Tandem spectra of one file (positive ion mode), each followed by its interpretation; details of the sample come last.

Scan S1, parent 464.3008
81.070 -> I=47 [C6H9+]
85.065 -> I=37 [C5H9O+]
89.060 -> I=89
93.070 -> I=52 [C7H9+]
95.086 -> I=55 [C7H11+]
101.060 -> I=100 [C5H9O2+]
105.070 -> I=35 [C8H9+]
107.086 -> I=62 [C8H11+]
109.101 -> I=67 [C8H13+]
119.086 -> I=50 [C9H11+]
121.102 -> I=58 [C9H13+]
127.112 -> I=82 [C8H15O+]
133.101 -> I=54 [C10H13+]
135.080 -> I=42 [C9H11O+]
145.102 -> I=50 [C11H13+]
145.122 -> I=33 [C8H17O2+]
147.117 -> I=43 [C11H15+]
151.111 -> I=33 [C10H15O+]
157.101 -> I=40 [C12H13+]
159.117 -> I=38 [C12H15+]
171.117 -> I=41 [C13H15+]
446.376 -> I=37
Result: Ion formula probably C26H42NO6+. (p = 0.88). It comes off at 625 s.

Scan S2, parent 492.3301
81.070 -> I=17 [C6H9+]
93.070 -> I=12 [C7H9+]
95.049 -> I=9 [C6H7O+]
95.086 -> I=20 [C7H11+]
105.070 -> I=12 [C8H9+]
107.086 -> I=17 [C8H11+]
109.065 -> I=10 [C7H9O+]
109.101 -> I=16 [C8H13+]
119.086 -> I=15 [C9H11+]
121.101 -> I=16 [C9H13+]
123.081 -> I=10 [C8H11O+]
123.117 -> I=10 [C9H15+]
133.101 -> I=13 [C10H13+]
145.101 -> I=10 [C11H13+]
149.096 -> I=9 [C10H13O+]
157.101 -> I=11 [C12H13+]
159.117 -> I=12 [C12H15+]
171.116 -> I=8 [C13H15+]
173.133 -> I=9 [C13H17+]
457.252 -> I=8
474.364 -> I=8
492.330 -> I=100 [C26H47NNaO6+ precursor]
Result: Ion formula probably C26H47NNaO6+. This ion alone may not settle the call. (p = 0.67). It comes off at 598 s.

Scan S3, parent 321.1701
81.070 -> I=35 [C6H9+]
93.070 -> I=43 [C7H9+]
95.086 -> I=49 [C7H11+]
105.070 -> I=38 [C8H9+]
107.086 -> I=50 [C8H11+]
119.086 -> I=40 [C9H11+]
121.101 -> I=41 [C9H13+]
133.101 -> I=45 [C10H13+]
145.101 -> I=48 [C11H13+]
159.117 -> I=46 [C12H15+]
187.112 -> I=37 [C13H15O+]
201.128 -> I=39 [C14H17O+]
215.143 -> I=35 [C15H19O+]
229.123 -> I=36 [C15H17O2+ loss of C3H8O3]
243.138 -> I=50 [C16H19O2+ loss of C2H6O3]
257.154 -> I=34 [C17H21O2+ loss of CH2O2 + H2O]
261.149 -> I=37 [C16H21O3+ loss of C2H4O2]
285.185 -> I=48
289.143 -> I=37 [C17H21O4+ loss of CH4O]
303.159 -> I=50 [C18H23O4+ loss of H2O]
303.195 -> I=58
321.170 -> I=100 [C18H25O5+ precursor]
Result: Likely formula C18H24O5 ([M+H]+, ion C18H25O5+). (p = 0.87). It comes off at 530 s.

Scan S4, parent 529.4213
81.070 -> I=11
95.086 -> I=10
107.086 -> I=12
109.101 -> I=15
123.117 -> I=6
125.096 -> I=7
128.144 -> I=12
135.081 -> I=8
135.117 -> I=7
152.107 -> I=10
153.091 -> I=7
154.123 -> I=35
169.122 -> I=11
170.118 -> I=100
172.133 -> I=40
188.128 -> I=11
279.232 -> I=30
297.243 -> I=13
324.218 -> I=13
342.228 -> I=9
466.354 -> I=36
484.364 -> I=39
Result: Losses from the precursor: C2H7N to 484.364. Ranked ion formulas (unconfirmed): C29H57N2O6+ 0.90. If C29H57N2O6+: peaks explained: 484.364 C27H50NO6+, 466.354 C27H48NO5+, 342.228 C18H32NO5+, 297.243 C18H33O3+, 279.232 C18H31O2+, 188.128 C9H18NO3+, 172.133 C9H18NO2+, 170.118 C9H16NO2+, 169.122 C10H17O2+, 154.123 C9H16NO+, 153.091 C9H13O2+, 152.107 C9H14NO+, 135.117 C10H15+, 135.081 C9H11O+, 128.144 C8H18N+, 125.096 C8H13O+, 123.117 C9H15+, 109.101 C8H13+, 107.086 C8H11+, 95.086 C7H11+, 81.070 C6H9+. It comes off at 600 s.

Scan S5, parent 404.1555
231.102 -> I=35 [C14H15O3+]
245.118 -> I=39 [C15H17O3+]
259.097 -> I=32 [C15H15O4+]
263.092 -> I=40 [C14H15O5+]
273.112 -> I=37 [C16H17O4+]
277.107 -> I=56 [C15H17O5+]
287.128 -> I=38
291.086 -> I=34 [C15H15O6+]
291.123 -> I=40 [C16H19O5+]
295.118 -> I=31 [C15H19O6+]
305.102 -> I=62 [C16H17O6+ loss of CH9NO4]
305.139 -> I=59
309.097 -> I=43 [C15H17O7+ loss of C2H9NO3]
323.113 -> I=89 [C16H19O7+ loss of CH7NO3]
323.149 -> I=50
333.097 -> I=33 [C17H17O7+ loss of H9NO3]
333.134 -> I=67
341.123 -> I=63 [C16H21O8+ loss of CH5NO2]
351.107 -> I=84 [C17H19O8+ loss of 2 H2O + NH3]
351.144 -> I=100
369.118 -> I=99 [C17H21O9+ loss of H2O + NH3]
369.155 -> I=74
Result: Likely formula C17H22O10 ([M+NH4]+, ion C17H26NO10+). (p = 0.92). It comes off at 254 s.

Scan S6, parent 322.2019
85.029 -> I=2 [C4H5O2+]
87.044 -> I=3 [C4H7O2+]
95.049 -> I=2 [C6H7O+]
97.029 -> I=4 [C5H5O2+]
109.065 -> I=2 [C7H9O+]
111.044 -> I=2 [C6H7O2+]
135.045 -> I=2 [C8H7O2+]
138.055 -> I=2 [C7H8NO2+]
151.075 -> I=2 [C9H11O2+]
176.092 -> I=5 [C7H14NO4+]
208.047 -> I=2
276.131 -> I=2
276.163 -> I=2
277.119 -> I=3
287.019 -> I=2
304.084 -> I=2
304.124 -> I=4
304.158 -> I=3
304.192 -> I=2
305.114 -> I=3
305.143 -> I=2
322.202 -> I=100 [C18H28NO4+ precursor]
Result: Ion formula probably C18H28NO4+. (p = 0.80). It comes off at 47 s.

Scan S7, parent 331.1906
81.070 -> I=36 [C6H9+]
93.070 -> I=32 [C7H9+]
95.086 -> I=46 [C7H11+]
105.070 -> I=24 [C8H9+]
107.086 -> I=35 [C8H11+]
109.101 -> I=41 [C8H13+]
119.086 -> I=32 [C9H11+]
121.101 -> I=29 [C9H13+]
133.102 -> I=30 [C10H13+]
145.101 -> I=26 [C11H13+]
157.102 -> I=24 [C12H13+]
183.117 -> I=25 [C14H15+]
197.133 -> I=26 [C15H17+]
225.128 -> I=26 [C16H17O+]
253.159 -> I=26 [C18H21O+ loss of C2H6O3]
257.154 -> I=24 [C17H21O2+ loss of C3H6O2]
271.170 -> I=34 [C18H23O2+ loss of C2H4O2]
285.185 -> I=33 [C19H25O2+ loss of CH2O2]
299.164 -> I=25 [C19H23O3+ loss of CH4O]
313.180 -> I=58 [C20H25O3+ loss of H2O]
313.219 -> I=98
331.190 -> I=100 [C20H27O4+ precursor]
Result: The ion is C20H27O4+. (p = 1.00). It comes off at 590 s.

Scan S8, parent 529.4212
95.086 -> I=17 [C7H11+]
107.086 -> I=13 [C8H11+]
109.101 -> I=13 [C8H13+]
114.128 -> I=49 [C7H16N+]
139.075 -> I=12 [C8H11O2+]
140.107 -> I=16 [C8H14NO+]
154.123 -> I=13 [C9H16NO+]
155.107 -> I=20 [C9H15O2+]
156.102 -> I=27 [C8H14NO2+]
170.118 -> I=100 [C9H16NO2+]
172.133 -> I=54 [C9H18NO2+]
174.113 -> I=18 [C8H16NO3+]
186.149 -> I=37 [C10H20NO2+]
188.128 -> I=20 [C9H18NO3+]
202.144 -> I=36 [C10H20NO3+]
251.201 -> I=21 [C16H27O2+]
265.217 -> I=18 [C17H29O2+]
283.227 -> I=17 [C17H31O3+]
324.218 -> I=11
356.243 -> I=25 [C19H34NO5+]
452.338 -> I=11 [C26H46NO5+ loss of C3H11NO]
484.364 -> I=67 [C27H50NO6+ loss of C2H7N]
Result: Ion formula probably C29H57N2O6+. (p = 0.57). It comes off at 636 s.

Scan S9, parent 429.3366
81.070 -> I=75 [C6H9+]
93.070 -> I=66 [C7H9+]
95.049 -> I=45 [C6H7O+]
95.086 -> I=100 [C7H11+]
105.070 -> I=52 [C8H9+]
107.086 -> I=91 [C8H11+]
109.065 -> I=53 [C7H9O+]
109.102 -> I=64 [C8H13+]
111.081 -> I=44 [C7H11O+]
119.086 -> I=58 [C9H11+]
121.101 -> I=81 [C9H13+]
123.081 -> I=46 [C8H11O+]
131.086 -> I=40 [C10H11+]
133.101 -> I=75 [C10H13+]
135.081 -> I=46 [C9H11O+]
135.117 -> I=41 [C10H15+]
145.101 -> I=62 [C11H13+]
147.117 -> I=58 [C11H15+]
157.101 -> I=55 [C12H13+]
159.117 -> I=68 [C12H15+]
161.096 -> I=40 [C11H13O+]
173.133 -> I=51 [C13H17+]
Result: Ion formula probably C28H45O3+. This spectrum alone may not be enough to confirm it. (p = 0.65). It comes off at 595 s.
Candidates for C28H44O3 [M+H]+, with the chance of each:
- Ergosterol peroxide, CC(C)C(C)C=CC(C)C1CCC2C1(C)CCC1C23C=CC2(CC(O)CCC12C)OO3 16%
- CC(C)CCCC(C)C1CCC2C3CC(=O)C4=CC5OCOC5CC4(C)C3CCC12C 3%
- CC(=O)OC1CCC2=C(C1)C(=O)CC1C2CCC2(C)C(C(C)CCCC(C)C)CCC12 3%
- not listed 78%

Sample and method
Source given for the study: environmental samples
Acquired on: Q Exactive
Study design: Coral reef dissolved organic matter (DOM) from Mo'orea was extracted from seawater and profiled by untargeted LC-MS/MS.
Material: seawater DOM (PPL extract)
Setting: coral reef, Mo'orea
Method: Q Exactive LC-MS/MS, PPL extract
Dataset: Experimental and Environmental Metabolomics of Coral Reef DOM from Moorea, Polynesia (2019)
